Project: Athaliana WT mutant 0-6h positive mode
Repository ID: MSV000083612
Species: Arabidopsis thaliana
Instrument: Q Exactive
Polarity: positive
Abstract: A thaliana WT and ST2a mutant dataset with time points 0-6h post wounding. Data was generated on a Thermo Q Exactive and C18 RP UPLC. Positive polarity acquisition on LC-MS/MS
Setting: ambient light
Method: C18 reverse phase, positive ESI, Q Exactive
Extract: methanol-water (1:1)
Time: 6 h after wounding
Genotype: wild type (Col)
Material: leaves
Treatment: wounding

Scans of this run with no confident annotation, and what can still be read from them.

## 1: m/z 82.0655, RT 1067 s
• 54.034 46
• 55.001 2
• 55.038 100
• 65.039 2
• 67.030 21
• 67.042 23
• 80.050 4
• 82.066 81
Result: C5H8N+; most likely C5H7N as [M+H]+. No structure assigned.

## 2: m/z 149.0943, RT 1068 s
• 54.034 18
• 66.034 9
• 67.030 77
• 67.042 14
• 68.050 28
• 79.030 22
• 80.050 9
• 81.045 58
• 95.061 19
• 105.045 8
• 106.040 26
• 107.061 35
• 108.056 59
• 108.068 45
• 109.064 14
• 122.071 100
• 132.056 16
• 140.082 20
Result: Small ions: 122.071 C6H8N3+, 108.056 C5H6N3+, 107.061 C6H7N2+, 106.040 C5H4N3+, 105.045 C6H5N2+, 95.061 C5H7N2+, 81.045 C4H5N2+, 80.050 C5H6N+, 79.030 C4H3N2+.

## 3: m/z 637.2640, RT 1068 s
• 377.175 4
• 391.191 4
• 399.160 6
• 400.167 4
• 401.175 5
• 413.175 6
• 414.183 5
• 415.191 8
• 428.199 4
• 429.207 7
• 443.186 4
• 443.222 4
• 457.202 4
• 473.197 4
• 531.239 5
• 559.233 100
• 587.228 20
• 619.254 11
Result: C36H37N4O7+; most likely C36H36N4O7 as [M+H]+. No structure assigned. Class: Tetrapyrroles and derivatives.
Assigned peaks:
377.175 C24H25O4+
400.167 C24H22N3O3+
401.175 C26H25O4+
414.183 C25H24N3O3+
429.207 C28H29O4+
587.228 C35H31N4O5+
619.254 C36H35N4O6+
